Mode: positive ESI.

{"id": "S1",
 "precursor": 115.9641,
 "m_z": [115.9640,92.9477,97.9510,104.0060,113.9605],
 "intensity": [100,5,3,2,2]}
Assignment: Likely inorganic or metal-containing ion. This scan alone may not settle the call. (p = 0.72). tR 10.0 min.

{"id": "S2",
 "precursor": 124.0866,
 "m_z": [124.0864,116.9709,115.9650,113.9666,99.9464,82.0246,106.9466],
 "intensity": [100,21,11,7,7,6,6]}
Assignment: Likely inorganic or metal-containing ion. (p = 0.80). tR 10.0 min.

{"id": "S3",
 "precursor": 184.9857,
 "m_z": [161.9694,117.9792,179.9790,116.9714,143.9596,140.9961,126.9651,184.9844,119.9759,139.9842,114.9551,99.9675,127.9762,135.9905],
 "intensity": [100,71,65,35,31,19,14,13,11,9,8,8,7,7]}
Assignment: Likely inorganic or metal-containing ion. (p = 0.80). tR 10.0 min.

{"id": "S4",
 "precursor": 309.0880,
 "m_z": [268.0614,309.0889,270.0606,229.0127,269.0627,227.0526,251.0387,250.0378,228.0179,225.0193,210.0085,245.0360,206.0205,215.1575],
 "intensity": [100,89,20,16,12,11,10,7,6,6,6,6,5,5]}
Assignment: Tentative composition C17H14ClN4+. This scan alone may not settle the call. (p = 0.84). tR 9.9 min.
Peaks:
  309.0889 C17H14ClN4+ precursor
  268.0614 C15H11ClN3+ (loss of C2H3N)
  251.0387 C15H8ClN2+ (loss of C2H6N2)
  225.0193 C13H6ClN2+ (loss of C4H8N2)

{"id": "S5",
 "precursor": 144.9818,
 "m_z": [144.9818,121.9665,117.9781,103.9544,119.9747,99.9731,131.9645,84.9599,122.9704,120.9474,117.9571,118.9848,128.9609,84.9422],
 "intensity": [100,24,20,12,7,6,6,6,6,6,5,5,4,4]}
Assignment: Tentative composition C5H2N2NaS+. This scan alone may not settle the call. tR 10.0 min.

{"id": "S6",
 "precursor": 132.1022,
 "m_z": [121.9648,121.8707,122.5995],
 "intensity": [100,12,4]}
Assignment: Composition C6H14NO2+; not identified further. This scan alone may not settle the call. Much of the strong signal is not assigned to this ion. tR 9.8 min.

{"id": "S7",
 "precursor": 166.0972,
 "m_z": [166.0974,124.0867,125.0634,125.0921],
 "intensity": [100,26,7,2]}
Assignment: Ion C8H12N3O+, likely [M+H]+ of C8H11N3O; structure open. (p = 0.87). tR 9.9 min.
Peaks:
  166.0974 C8H12N3O+ precursor
  124.0867 C6H10N3+ (loss of C2H2O)
Ranked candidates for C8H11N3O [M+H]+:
  CC(=O)Nc1ccc(C)c(N)n1 (in silico) (0.05)
  CC(=O)Nc1cc(C)cc(N)n1 (in silico) (0.04)
  CC(=O)Nc1nc(N)ccc1C (in silico) (0.03)
  something else (0.88)

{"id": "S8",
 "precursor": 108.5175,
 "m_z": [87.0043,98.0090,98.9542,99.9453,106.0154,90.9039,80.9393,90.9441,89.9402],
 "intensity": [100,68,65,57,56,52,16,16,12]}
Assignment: Likely inorganic or metal-containing ion. This scan alone may not settle the call. (p = 0.78). tR 10.0 min.

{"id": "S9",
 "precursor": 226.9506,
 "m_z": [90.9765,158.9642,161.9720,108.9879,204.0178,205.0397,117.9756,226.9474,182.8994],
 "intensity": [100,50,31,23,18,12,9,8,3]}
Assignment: Likely inorganic or metal-containing ion. (p = 0.80). tR 9.9 min.

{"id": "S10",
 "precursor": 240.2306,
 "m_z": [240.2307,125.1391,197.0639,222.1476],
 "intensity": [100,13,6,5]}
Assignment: Tentative composition C15H30NO+. This scan alone may not settle the call. tR 9.8 min.

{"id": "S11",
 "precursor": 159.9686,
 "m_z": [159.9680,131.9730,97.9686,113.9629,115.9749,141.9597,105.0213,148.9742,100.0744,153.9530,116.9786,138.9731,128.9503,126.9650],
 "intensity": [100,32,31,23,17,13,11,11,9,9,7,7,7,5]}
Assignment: Neutral losses: CO to 131.9730, CH2O2 to 113.9629. No confident formula. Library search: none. tR 10.0 min.

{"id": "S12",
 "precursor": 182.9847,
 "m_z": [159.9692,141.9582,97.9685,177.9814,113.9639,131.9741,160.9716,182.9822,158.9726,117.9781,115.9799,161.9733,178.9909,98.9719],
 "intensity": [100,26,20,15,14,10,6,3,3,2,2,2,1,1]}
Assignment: Likely inorganic or metal-containing ion. (p = 0.80). tR 10.0 min.

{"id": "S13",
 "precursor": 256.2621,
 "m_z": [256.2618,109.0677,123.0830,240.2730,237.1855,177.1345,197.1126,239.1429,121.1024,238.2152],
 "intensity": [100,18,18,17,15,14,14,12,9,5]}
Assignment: Tentative composition C16H34NO+. This scan alone may not settle the call. tR 9.8 min.

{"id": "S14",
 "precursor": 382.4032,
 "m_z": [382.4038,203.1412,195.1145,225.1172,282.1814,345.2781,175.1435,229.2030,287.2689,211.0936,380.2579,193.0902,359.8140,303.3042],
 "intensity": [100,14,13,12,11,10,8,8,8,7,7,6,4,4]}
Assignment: Tentative composition C25H52NO+. This ion alone may not settle the call. tR 9.9 min.

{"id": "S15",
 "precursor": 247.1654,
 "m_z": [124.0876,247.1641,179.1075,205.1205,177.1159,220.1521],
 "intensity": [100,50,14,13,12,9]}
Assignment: Composition C12H19N6+; not identified further. This scan alone may not settle the call. (p = 0.90). tR 9.9 min.
Peaks:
  247.1641 C12H19N6+ precursor
  205.1205 C9H13N6+ (loss of C3H6)
  124.0876 C6H10N3+ (loss of C6H9N3)

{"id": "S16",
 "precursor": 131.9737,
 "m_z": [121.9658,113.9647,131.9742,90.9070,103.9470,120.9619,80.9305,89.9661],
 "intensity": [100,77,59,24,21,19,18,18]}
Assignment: Likely inorganic or metal-containing ion. (p = 0.80). tR 10.0 min.

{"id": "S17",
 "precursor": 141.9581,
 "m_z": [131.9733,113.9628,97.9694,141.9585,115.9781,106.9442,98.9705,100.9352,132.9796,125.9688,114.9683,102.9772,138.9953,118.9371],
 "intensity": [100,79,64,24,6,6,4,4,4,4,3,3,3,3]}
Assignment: Likely inorganic or metal-containing ion. (p = 0.80). tR 10.0 min.

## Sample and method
Mass spectrometer: maXis
Run type: blank
Title: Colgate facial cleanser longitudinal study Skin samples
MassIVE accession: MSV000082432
